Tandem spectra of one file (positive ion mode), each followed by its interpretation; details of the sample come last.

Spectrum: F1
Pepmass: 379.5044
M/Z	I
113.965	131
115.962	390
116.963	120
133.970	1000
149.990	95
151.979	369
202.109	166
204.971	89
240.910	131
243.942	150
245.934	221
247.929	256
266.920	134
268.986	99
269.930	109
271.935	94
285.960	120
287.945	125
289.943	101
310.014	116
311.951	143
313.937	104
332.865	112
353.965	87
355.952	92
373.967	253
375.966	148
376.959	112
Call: Likely inorganic or metal-containing ion. This scan alone may not settle the call. Confidence 0.72. tR 752 s.

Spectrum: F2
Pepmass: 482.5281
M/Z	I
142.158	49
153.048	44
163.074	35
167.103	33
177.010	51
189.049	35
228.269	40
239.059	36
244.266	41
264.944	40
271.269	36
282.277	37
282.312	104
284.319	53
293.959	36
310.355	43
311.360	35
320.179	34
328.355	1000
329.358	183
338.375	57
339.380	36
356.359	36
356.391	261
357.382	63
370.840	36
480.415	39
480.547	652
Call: The ion is C32H68NO+. This scan alone may not settle the call. tR 712 s.

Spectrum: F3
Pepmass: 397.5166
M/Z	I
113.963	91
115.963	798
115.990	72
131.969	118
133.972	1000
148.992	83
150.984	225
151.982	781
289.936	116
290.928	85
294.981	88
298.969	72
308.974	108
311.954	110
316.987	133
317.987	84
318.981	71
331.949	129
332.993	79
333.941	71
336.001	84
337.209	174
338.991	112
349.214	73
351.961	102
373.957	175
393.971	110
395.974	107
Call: Likely inorganic or metal-containing ion. Confidence 0.80. tR 773 s.

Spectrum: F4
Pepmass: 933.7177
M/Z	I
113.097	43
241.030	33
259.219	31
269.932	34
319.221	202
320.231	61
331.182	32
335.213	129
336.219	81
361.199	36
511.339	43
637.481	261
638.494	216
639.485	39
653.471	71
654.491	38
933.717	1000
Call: Tentative composition C57H98NaO8+. This scan alone may not settle the call. tR 714 s.

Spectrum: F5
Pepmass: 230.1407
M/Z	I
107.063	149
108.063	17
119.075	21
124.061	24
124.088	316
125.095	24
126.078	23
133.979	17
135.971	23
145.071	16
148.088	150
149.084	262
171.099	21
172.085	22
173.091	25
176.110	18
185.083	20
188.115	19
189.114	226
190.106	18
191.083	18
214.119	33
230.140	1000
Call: Tentative composition C12H16N5+. This spectrum alone may not be enough to confirm it. Confidence 0.64. tR 738 s.
Peak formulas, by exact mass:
  m/z 124.088 C6H10N3+
  m/z 148.088 C8H10N3+ (loss of C4H6N2)
  m/z 185.083 C10H9N4+ (loss of C2H7N)
  m/z 189.114 C10H13N4+ (loss of C2H3N)
  m/z 230.140 C12H16N5+ (precursor)

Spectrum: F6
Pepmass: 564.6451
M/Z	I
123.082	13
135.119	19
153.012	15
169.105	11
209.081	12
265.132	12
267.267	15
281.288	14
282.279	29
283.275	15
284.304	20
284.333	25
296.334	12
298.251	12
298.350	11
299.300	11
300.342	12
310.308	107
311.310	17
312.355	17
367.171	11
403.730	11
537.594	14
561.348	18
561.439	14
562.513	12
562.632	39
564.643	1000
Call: The ion is C39H82N+. This scan alone may not settle the call. tR 710 s.

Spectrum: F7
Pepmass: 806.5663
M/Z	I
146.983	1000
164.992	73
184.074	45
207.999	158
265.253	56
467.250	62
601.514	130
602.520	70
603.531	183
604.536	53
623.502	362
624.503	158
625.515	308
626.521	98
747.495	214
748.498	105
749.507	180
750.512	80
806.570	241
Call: Tentative composition C44H82NNaO8P+. Confidence 0.74. tR 734 s.
Peak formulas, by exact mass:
  m/z 146.983 C2H5NaO4P+
  m/z 164.992 C2H7NaO5P+
  m/z 207.999 C3H8NNaO6P+
  m/z 265.253 C18H33O+
  m/z 747.495 C41H73NaO8P+ (loss of C3H9N)
  m/z 749.507 C41H75NaO8P+ (loss of C3H7N)
  m/z 806.570 C44H82NNaO8P+ (precursor)

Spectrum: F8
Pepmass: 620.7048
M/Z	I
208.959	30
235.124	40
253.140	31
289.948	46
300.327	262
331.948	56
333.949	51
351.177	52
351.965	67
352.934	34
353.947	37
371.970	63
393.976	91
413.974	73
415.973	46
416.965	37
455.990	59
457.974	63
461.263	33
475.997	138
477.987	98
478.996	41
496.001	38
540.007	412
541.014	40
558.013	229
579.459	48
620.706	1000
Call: Likely inorganic or metal-containing ion. Confidence 0.80. tR 716 s.

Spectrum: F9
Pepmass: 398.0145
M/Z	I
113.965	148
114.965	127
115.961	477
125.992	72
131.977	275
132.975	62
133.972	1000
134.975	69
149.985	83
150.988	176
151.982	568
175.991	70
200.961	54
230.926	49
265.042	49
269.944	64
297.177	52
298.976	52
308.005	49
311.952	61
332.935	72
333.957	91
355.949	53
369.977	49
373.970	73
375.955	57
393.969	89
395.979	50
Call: Likely inorganic or metal-containing ion. Confidence 0.80. tR 774 s.

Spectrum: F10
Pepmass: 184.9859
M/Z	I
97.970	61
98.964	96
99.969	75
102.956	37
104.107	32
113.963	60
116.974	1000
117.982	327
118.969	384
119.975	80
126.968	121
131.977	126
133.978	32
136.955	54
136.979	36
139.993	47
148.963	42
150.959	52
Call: Likely inorganic or metal-containing ion. Confidence 0.80. tR 744 s.

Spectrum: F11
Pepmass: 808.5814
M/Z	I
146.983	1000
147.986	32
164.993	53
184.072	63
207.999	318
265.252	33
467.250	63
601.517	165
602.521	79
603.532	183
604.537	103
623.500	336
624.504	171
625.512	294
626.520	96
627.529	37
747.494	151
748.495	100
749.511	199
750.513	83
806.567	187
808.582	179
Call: Tentative composition C44H84NNaO8P+. Likely class: Glycerophospholipids. Confidence 0.52. tR 735 s.
Peak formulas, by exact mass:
  m/z 146.983 C2H5NaO4P+
  m/z 164.993 C2H7NaO5P+
  m/z 207.999 C3H8NNaO6P+
  m/z 749.511 C41H75NaO8P+ (loss of C3H9N)
  m/z 808.582 C44H84NNaO8P+ (precursor)

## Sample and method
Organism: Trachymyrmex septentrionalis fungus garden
MS platform: maXis
Run details: extract: dichloromethane:methanol 2:1; material: fungus garden; method: C18 reversed phase, ESI positive, maXis Q-TOF
Title: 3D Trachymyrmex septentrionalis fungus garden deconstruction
